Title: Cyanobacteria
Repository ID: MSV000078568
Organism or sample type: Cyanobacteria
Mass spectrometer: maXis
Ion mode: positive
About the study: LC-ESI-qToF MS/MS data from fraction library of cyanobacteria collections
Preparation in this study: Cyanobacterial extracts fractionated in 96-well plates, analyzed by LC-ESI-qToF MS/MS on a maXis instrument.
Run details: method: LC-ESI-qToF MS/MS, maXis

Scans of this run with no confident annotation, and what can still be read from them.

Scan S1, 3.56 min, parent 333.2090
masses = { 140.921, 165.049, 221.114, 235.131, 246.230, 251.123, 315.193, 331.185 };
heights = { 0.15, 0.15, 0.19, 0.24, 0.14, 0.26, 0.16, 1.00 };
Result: Tentative composition C20H29O4+. A better scan would help confirm this.

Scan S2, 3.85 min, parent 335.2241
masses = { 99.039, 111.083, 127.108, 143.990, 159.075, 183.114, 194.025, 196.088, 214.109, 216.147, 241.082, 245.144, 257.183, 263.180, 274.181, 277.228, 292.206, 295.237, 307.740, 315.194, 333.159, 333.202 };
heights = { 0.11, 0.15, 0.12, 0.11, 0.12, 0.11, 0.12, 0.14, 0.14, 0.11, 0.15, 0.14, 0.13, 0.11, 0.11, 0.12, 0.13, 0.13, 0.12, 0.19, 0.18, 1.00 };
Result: Tentative composition C20H31O4+. A better scan would help confirm this.

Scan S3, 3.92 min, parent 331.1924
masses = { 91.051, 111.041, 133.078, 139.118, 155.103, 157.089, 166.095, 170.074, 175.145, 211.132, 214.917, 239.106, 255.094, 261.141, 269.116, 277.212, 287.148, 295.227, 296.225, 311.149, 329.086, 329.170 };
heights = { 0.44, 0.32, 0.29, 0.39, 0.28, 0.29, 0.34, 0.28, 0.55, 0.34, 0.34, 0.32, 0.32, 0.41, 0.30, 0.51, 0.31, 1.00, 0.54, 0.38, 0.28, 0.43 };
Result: Tentative composition C20H27O4+. A better scan would help confirm this.

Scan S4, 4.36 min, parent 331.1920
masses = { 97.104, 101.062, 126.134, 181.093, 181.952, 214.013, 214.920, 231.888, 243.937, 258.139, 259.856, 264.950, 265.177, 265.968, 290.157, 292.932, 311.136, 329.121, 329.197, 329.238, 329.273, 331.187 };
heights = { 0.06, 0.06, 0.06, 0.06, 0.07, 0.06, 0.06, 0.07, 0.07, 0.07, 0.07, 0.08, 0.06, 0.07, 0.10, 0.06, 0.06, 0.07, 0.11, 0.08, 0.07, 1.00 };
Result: Tentative composition C18H28NaO4+. A better scan would help confirm this.

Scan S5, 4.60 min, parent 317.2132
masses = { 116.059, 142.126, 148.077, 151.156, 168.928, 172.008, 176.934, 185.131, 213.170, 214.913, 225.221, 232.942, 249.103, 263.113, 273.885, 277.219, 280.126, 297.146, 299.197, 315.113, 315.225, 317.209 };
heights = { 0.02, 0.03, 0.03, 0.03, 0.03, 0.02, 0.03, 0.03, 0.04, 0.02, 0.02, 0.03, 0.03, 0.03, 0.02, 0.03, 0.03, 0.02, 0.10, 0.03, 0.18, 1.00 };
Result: Tentative composition C20H29O3+. A better scan would help confirm this.

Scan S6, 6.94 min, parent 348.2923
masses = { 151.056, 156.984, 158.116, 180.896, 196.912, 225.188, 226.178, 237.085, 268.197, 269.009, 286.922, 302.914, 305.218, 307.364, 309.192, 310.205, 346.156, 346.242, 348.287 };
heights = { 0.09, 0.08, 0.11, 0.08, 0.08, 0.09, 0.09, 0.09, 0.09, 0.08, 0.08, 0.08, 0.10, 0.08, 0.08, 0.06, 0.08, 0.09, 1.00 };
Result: Tentative composition C22H38NO2+. A better scan would help confirm this.

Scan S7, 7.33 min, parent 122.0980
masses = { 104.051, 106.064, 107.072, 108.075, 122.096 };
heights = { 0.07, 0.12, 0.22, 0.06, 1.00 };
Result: Tentatively N,N-Dimethylaniline, CN(C)c1ccccc1 or a related isomer (C8H11N, [M+H]+).
Structure candidates for C8H11N [M+H]+, most likely first: N,N-Dimethylaniline, CN(C)c1ccccc1 (29%) | 2,4,6-Trimethylpyridine, Cc1cc(C)nc(C)c1 (5%) | something else (66%)

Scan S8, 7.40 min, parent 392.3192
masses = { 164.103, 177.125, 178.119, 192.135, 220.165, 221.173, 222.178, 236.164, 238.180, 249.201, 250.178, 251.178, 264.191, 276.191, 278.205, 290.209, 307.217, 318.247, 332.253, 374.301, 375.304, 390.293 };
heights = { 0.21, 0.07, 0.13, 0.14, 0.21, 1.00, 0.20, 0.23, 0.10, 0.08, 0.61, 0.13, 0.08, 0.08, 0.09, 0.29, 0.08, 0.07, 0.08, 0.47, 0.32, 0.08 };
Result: Tentative composition C24H42NO3+. A better scan would help confirm this.

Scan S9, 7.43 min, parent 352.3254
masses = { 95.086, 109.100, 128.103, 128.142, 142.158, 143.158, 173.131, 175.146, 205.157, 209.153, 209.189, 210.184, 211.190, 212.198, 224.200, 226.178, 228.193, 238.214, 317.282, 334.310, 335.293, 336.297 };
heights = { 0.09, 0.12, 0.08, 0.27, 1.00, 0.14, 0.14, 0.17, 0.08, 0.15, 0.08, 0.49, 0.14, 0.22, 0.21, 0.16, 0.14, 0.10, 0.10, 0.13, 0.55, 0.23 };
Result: C22H42NO2+; most likely C22H41NO2 as [M+H]+. No structure assigned.

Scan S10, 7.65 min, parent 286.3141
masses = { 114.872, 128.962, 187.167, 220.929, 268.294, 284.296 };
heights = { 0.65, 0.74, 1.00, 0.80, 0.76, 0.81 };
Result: Tentative composition C18H40NO+. A better scan would help confirm this.

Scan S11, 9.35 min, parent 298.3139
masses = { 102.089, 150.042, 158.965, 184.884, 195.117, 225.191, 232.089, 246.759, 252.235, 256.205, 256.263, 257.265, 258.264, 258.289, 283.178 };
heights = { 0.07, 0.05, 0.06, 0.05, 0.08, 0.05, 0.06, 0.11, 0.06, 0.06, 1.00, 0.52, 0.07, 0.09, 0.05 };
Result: C19H40NO+; most likely C19H39NO as [M+H]+. No structure assigned. A better scan would help confirm this.
Structure candidates for C19H39NO [M+H]+, most likely first: Palmitoylisopropylamide, CCCCCCCCCCCCCCCC(=O)NC(C)C (30%) | Hexadecanoic acid propylamide, CCCCCCCCCCCCCCCC(=O)NCCC (3%) | something else (67%)

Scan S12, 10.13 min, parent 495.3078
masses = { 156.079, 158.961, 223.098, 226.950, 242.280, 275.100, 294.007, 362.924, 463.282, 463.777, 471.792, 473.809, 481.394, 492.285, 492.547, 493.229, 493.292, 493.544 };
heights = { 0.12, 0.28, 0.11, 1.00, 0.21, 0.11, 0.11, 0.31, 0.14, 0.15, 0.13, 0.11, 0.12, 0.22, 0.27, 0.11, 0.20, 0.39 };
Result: Precursor loses CH4O to 463.282. Tentative composition C29H44NaO5+. Another ion of the same compound would help confirm this.

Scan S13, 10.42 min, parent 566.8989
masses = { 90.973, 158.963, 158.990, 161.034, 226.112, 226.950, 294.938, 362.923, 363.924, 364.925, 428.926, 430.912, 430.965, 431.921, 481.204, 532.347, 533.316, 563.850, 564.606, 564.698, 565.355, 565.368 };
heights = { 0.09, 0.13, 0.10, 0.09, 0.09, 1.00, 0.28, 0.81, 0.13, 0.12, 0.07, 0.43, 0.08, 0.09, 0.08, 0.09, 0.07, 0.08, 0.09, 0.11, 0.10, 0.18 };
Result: Reads as inorganic or metal-containing ion. A better scan would help confirm this.

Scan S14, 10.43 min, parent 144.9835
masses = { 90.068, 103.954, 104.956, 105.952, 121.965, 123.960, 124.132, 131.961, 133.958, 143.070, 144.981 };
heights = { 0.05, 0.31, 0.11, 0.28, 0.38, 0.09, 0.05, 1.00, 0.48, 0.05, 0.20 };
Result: Reads as inorganic or metal-containing ion.

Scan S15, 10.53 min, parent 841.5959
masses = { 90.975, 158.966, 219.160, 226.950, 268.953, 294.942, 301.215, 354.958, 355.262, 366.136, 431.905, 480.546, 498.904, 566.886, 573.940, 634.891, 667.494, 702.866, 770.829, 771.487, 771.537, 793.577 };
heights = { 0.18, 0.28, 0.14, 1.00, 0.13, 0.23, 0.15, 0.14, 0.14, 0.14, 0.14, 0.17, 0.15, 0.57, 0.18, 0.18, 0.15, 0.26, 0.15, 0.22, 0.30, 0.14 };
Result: Tentative composition C52H82NaO7+. Another ion of the same compound would help confirm this. Some main peaks are unassigned, so the spectrum may be mixed.

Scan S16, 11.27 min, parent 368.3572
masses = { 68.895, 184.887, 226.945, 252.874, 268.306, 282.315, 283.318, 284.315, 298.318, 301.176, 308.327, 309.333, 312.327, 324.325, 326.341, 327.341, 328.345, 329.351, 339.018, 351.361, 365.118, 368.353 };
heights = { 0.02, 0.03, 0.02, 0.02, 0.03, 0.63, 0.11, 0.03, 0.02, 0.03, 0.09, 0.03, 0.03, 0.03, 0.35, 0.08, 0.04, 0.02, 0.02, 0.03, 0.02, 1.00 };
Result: Tentative composition C23H46NO2+.

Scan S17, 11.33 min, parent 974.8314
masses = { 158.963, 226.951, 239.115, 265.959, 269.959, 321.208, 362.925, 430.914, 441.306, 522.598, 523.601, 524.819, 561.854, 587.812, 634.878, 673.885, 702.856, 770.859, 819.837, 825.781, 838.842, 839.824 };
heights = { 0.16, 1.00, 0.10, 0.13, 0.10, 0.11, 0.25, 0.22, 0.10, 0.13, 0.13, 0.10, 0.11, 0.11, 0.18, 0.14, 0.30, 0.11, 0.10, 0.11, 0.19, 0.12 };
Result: Tentative composition C58H113NNaO8+. Another ion of the same compound would help confirm this. Some main peaks are unassigned, so the spectrum may be mixed.

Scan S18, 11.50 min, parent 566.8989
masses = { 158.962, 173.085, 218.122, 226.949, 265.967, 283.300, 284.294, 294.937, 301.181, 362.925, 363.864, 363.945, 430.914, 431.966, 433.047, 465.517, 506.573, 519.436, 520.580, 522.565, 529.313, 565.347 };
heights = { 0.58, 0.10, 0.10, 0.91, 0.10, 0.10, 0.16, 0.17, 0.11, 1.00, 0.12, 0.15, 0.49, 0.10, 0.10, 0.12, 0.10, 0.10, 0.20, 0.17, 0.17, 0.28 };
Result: Reads as inorganic or metal-containing ion. A better scan would help confirm this.

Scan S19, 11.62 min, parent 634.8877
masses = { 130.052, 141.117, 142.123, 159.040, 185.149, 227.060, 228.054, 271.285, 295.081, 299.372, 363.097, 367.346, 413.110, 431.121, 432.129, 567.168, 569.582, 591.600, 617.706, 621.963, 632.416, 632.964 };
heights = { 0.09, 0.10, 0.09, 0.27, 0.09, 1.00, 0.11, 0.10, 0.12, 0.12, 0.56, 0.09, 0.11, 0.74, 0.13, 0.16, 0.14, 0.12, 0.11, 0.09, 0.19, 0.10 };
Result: Reads as inorganic or metal-containing ion. A better scan would help confirm this.

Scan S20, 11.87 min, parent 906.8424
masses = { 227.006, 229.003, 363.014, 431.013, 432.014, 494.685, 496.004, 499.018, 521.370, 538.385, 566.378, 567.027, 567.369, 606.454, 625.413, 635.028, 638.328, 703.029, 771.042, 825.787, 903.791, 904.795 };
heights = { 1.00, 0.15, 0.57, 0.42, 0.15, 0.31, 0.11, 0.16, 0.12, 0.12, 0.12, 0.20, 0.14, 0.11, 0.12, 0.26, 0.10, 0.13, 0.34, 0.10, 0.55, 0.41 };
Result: Tentative composition C57H112NO6+. A better scan would help confirm this. Some main peaks are unassigned, so the spectrum may be mixed.

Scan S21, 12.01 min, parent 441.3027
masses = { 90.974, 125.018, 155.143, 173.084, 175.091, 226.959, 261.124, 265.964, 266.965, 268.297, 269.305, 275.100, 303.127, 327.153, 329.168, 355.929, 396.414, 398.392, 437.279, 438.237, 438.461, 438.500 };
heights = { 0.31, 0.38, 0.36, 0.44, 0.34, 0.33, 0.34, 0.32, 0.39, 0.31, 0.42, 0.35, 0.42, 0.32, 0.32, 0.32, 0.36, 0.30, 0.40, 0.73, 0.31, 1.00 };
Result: Tentative composition C26H42NaO4+. A better scan would help confirm this.

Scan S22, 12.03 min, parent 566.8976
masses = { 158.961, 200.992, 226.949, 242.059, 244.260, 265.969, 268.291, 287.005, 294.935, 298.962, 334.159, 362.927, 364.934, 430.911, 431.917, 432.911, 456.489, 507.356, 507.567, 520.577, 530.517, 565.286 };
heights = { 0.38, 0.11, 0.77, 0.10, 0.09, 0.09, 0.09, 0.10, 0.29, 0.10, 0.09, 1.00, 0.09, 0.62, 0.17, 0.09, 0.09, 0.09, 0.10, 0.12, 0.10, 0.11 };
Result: Reads as inorganic or metal-containing ion. A better scan would help confirm this.

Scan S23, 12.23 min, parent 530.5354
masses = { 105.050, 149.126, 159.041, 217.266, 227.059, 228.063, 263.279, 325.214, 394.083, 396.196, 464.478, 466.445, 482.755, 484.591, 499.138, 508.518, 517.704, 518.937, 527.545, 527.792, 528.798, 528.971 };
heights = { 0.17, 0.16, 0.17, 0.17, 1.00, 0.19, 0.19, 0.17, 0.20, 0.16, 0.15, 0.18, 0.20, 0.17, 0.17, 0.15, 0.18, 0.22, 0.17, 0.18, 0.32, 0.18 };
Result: Reads as inorganic or metal-containing ion. A better scan would help confirm this.
